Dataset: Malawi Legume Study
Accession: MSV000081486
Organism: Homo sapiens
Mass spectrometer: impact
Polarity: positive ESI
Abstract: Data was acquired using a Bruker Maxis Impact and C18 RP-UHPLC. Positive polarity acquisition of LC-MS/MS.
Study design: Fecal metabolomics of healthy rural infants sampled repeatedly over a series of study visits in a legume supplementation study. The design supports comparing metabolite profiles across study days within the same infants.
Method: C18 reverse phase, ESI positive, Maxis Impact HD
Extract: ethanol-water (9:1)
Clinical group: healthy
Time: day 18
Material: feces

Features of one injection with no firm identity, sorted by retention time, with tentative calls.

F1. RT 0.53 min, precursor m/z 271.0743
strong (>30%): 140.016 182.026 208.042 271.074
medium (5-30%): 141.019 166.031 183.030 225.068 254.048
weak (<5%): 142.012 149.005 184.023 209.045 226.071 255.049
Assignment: Likely 3-(Cystein-S-yl)paracetamol, CC(=O)Nc1ccc(O)c(SCC(N)C(=O)O)c1 (C11H14N2O4S, [M+H]+).
Annotated peaks: 271.074 = C11H15N2O4S+ precursor; 254.048 = C11H12NO4S+ loss of NH3; 225.068 = C10H13N2O2S+ loss of CH2O2; 208.042 = C10H10NO2S+ loss of CH5NO2; 182.026 = C8H8NO2S+ loss of C3H7NO2; 166.031 = C8H8NOS+; 140.016 = C6H6NOS+
Chance of each structure for C11H14N2O4S [M+H]+: 3-(Cystein-S-yl)paracetamol, CC(=O)Nc1ccc(O)c(SCC(N)C(=O)O)c1, p=0.76; other, p=0.24

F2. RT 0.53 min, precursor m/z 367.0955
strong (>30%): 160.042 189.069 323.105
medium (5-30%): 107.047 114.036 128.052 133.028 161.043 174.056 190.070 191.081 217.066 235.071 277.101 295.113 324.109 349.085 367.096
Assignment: C16H19N2O6S+; most likely C16H18N2O6S as [M+H]+. No structure assigned.
Annotated peaks: 367.096 = C16H19N2O6S+ precursor; 349.085 = C16H17N2O5S+ loss of H2O; 323.105 = C15H19N2O4S+ loss of CO2; 295.113 = C14H19N2O3S+ loss of C2O3; 277.101 = C14H17N2O2S+ loss of C2H2O4; 235.071 = C11H11N2O4+; 191.081 = C10H11N2O2+; 174.056 = C10H8NO2+; 160.042 = C6H10NO2S+; 133.028 = C8H5O2+; 128.052 = C6H10NS+; 114.036 = C5H8NS+

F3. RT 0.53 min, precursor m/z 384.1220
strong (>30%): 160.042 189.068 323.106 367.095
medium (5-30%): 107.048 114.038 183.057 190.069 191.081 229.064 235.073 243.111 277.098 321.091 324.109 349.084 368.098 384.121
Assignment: C16H22N3O6S+; most likely C16H21N3O6S as [M+H]+. No structure assigned.
Annotated peaks: 384.121 = C16H22N3O6S+ precursor; 367.095 = C16H19N2O6S+ loss of NH3; 349.084 = C16H17N2O5S+ loss of H2O + NH3; 323.106 = C15H19N2O4S+ loss of CH3NO2; 321.091 = C15H17N2O4S+ loss of CH5NO2; 235.073 = C11H11N2O4+; 229.064 = C9H13N2O3S+; 191.081 = C10H11N2O2+; 189.068 = C7H13N2O2S+; 183.057 = C8H11N2OS+; 160.042 = C6H10NO2S+; 114.038 = C5H8NS+

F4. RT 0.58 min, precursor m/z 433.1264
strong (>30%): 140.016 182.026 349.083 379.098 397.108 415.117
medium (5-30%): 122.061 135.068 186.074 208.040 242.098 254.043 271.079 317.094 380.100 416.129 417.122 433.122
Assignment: Precursor loses H2O to 415.117. Low-mass fragments fit 122.061 C7H8NO+. Formula candidates: C17H25N2O9S+ (score 0.09, explains 89%).

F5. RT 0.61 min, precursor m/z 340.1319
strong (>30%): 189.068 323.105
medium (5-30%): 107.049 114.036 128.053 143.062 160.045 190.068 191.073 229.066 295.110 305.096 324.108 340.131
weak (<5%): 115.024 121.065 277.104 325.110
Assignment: Likely CC1(C)SC(CNC(=O)C(N)c2ccc(O)cc2)NC1C(=O)O (C15H21N3O4S, [M+H]+).
Annotated peaks: 340.131 = C15H22N3O4S+ precursor; 323.105 = C15H19N2O4S+ loss of NH3; 305.096 = C15H17N2O3S+ loss of H2O + NH3; 295.110 = C14H19N2O3S+ loss of CH3NO; 229.066 = C9H13N2O3S+; 190.068 = C11H12NS+; 189.068 = C7H13N2O2S+; 128.053 = C6H10NS+; 121.065 = C8H9O+; 114.036 = C5H8NS+; 107.049 = C7H7O+
Chance of each structure for C15H21N3O4S [M+H]+: CC1(C)SC(CNC(=O)C(N)c2ccc(O)cc2)NC1C(=O)O, p=0.71; other, p=0.29

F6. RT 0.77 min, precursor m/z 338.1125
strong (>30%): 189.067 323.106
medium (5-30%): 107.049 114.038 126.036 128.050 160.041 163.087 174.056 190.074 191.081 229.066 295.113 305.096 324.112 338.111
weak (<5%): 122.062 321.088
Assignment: Best ion formula, uncertain: C16H17N3NaO4+. Another ion of the same compound would help confirm this. Some main peaks are unassigned, so the spectrum may be mixed.

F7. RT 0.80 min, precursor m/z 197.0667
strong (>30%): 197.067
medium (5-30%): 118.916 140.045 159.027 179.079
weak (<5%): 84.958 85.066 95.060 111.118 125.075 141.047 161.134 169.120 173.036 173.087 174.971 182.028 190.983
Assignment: Low-mass fragments fit 140.045 C5H6N3O2+.

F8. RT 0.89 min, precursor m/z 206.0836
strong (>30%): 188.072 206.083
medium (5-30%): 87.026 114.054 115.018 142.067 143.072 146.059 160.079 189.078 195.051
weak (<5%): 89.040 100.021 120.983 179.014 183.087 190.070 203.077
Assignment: Best ion formula, uncertain: C8H16NO3S+. Another ion of the same compound would help confirm this.

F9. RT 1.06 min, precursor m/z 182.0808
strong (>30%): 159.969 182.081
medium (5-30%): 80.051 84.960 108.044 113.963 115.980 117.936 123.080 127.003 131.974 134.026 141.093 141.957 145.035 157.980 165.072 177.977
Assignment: Best ion formula, uncertain: C9H12NO3+. This scan alone may not settle the call. Some main peaks are unassigned, so the spectrum may be mixed.

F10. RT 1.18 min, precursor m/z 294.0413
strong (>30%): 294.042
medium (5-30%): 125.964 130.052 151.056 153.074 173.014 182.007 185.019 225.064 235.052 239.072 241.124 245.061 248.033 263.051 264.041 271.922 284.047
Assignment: The ion is C11H13NNaO5S+. Another ion of the same compound would help confirm this.

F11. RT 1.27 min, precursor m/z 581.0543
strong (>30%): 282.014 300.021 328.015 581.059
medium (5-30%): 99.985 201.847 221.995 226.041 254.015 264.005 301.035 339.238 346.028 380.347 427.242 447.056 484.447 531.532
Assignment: Formula candidates: C22H17N2O17+ (score 0.11, explains 68%).

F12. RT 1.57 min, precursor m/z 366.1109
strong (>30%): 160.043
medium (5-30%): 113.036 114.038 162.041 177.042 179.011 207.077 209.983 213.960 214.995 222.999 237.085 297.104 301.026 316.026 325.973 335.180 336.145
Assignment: C16H20N3O5S+; most likely C16H19N3O5S as [M+H]+. No structure assigned.
Annotated peaks: 237.085 = C11H13N2O4+; 207.077 = C10H11N2O3+; 179.011 = C4H7N2O4S+; 160.043 = C6H10NO2S+; 114.038 = C5H8NS+
Chance of each structure for C16H19N3O5S [M+H]+: Amoxicillin, CC1(C)SC2C(NC(=O)C(N)c3ccc(O)cc3)C(=O)N2C1C(=O)O, p=0.10; other, p=0.90

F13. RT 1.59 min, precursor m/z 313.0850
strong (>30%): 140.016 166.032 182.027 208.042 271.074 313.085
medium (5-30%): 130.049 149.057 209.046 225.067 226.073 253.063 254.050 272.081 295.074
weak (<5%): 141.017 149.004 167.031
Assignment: Likely Acetaminophen mercapturate, CC(=O)Nc1ccc(O)c(SCC(NC(C)=O)C(=O)O)c1 (C13H16N2O5S, [M+H]+).
Annotated peaks: 313.085 = C13H17N2O5S+ precursor; 295.074 = C13H15N2O4S+ loss of H2O; 271.074 = C11H15N2O4S+ loss of C2H2O; 254.050 = C11H12NO4S+ loss of C2H5NO; 253.063 = C11H13N2O3S+ loss of C2H4O2; 225.067 = C13H9N2O2+ loss of H8O3S; 208.042 = C10H10NO2S+; 182.027 = C8H8NO2S+; 166.032 = C8H8NOS+; 140.016 = C6H6NOS+; 130.049 = C5H8NO3+
Chance of each structure for C13H16N2O5S [M+H]+: Acetaminophen mercapturate, CC(=O)Nc1ccc(O)c(SCC(NC(C)=O)C(=O)O)c1, p=0.74; other, p=0.26

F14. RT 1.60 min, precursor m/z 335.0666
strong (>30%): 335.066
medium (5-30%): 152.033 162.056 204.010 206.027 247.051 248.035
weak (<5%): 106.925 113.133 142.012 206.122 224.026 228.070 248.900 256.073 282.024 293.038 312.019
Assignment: [M+Na]+ of C13H16N2O5S; best candidate, uncertain: Acetaminophen mercapturate, CC(=O)Nc1ccc(O)c(SCC(NC(C)=O)C(=O)O)c1. Another ion of the same compound would help confirm this.
Annotated peaks: 335.066 = C13H16N2NaO5S+ precursor; 248.035 = C10H11NNaO3S+ loss of C3H5NO2; 247.051 = C10H12N2NaO2S+ loss of C3H4O3; 228.070 = C10H14NO3S+; 206.027 = C10H8NO2S+; 204.010 = C8H7NNaO2S+; 162.056 = C9H8NO2+; 152.033 = C5H7NNaO3+; 142.012 = C3H5NNaO4+

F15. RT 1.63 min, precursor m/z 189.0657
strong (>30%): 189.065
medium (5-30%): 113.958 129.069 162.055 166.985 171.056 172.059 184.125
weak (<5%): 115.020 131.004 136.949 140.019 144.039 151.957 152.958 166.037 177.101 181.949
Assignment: Best ion formula, uncertain: C10H9N2O2+.

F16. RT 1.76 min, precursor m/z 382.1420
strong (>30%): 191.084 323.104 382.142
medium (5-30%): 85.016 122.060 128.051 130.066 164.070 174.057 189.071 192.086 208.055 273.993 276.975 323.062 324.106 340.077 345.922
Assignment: Best ion formula, uncertain: C17H24N3O5S+.
Annotated peaks: 382.142 = C17H24N3O5S+ precursor; 323.104 = C15H19N2O4S+ loss of C2H5NO; 208.055 = C9H10N3OS+; 174.057 = C7H12NO2S+; 164.070 = C9H10NO2+; 130.066 = C9H8N+; 122.060 = C7H8NO+
Chance of each structure for C17H23N3O5S [M+H]+: CC(=O)NC(C(=O)NCC1NC(C(=O)O)C(C)(C)S1)c1ccc(O)cc1 (in silico), p=0.11; other, p=0.89

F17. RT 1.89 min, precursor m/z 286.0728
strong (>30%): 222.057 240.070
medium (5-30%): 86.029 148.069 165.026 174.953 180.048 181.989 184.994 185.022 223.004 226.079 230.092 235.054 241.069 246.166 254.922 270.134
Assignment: C12H16NO5S+; most likely C12H15NO5S as [M+H]+. No structure assigned. This scan alone may not settle the call.
Annotated peaks: 240.070 = C11H14NO3S+ loss of CH2O2; 222.057 = C11H12NO2S+ loss of CH2O2 + H2O; 181.989 = C7H4NO3S+; 180.048 = C9H10NOS+
Chance of each structure for C12H15NO5S [M+H]+: faropenem, CC(O)C1C(=O)N2C(C(=O)O)=C(C3CCCO3)SC12, p=0.19; CC1(C)C(=O)Nc2cc(CC(=O)O)ccc2S1(O)O, p=0.04; other, p=0.77

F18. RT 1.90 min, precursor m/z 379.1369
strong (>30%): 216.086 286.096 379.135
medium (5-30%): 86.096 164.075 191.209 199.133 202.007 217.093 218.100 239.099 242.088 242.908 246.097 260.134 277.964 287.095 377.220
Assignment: Low-mass fragments fit 86.096 C5H12N+. Possible markers: 86.096 (leucine or isoleucine immonium).

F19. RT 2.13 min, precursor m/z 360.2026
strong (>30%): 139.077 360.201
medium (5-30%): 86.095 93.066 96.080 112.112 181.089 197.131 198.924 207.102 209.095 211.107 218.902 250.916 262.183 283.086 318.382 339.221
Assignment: Best ion formula, uncertain: C17H30NO7+. The call may need more than this one scan.

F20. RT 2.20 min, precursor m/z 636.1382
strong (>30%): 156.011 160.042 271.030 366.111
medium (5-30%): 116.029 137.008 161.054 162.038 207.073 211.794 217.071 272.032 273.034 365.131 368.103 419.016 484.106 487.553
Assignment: Formula candidates: C28H30NO14S+ (score 0.34, explains 83%).

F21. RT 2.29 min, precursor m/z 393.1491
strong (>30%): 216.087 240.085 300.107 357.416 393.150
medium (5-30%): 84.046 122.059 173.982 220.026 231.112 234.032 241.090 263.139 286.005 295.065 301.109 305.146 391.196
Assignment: Best ion formula, uncertain: C16H21N6O6+. This scan alone may not settle the call.
Annotated peaks: 393.150 = C16H21N6O6+ precursor; 295.065 = C11H11N4O6+ loss of C5H10N2; 263.139 = C14H19N2O3+; 231.112 = C13H15N2O2+
Chance of each structure for C16H20N6O6 [M+H]+: COC(=O)NC(C(=O)OC)C(O)Cc1c(C)nc2n(C)c3nc[nH]c3c(=O)n12, p=0.28; other, p=0.72

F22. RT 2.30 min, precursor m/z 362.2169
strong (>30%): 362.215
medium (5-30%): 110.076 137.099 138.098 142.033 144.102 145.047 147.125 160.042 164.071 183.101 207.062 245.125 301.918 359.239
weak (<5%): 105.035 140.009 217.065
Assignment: Low-mass fragments fit 147.125 C5H15N4O+.

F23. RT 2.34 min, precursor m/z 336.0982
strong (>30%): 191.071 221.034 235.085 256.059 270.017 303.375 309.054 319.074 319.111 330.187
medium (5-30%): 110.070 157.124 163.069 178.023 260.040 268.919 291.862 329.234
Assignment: Best ion formula, uncertain: C18H14N3O4+. Some main peaks are unassigned, so the spectrum may be mixed.

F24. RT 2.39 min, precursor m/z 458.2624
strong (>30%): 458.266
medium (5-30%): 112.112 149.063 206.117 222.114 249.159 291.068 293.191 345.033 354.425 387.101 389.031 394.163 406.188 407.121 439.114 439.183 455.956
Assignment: The ion is C25H36N3O5+. This scan alone may not settle the call.

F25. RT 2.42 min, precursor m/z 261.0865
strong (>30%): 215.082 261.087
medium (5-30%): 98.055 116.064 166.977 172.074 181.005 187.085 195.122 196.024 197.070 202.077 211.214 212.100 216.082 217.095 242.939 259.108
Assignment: Best ion formula, uncertain: C13H13N2O4+.
Annotated peaks: 261.087 = C13H13N2O4+ precursor; 215.082 = C12H11N2O2+ loss of CH2O2; 197.070 = C12H9N2O+ loss of CH2O2 + H2O
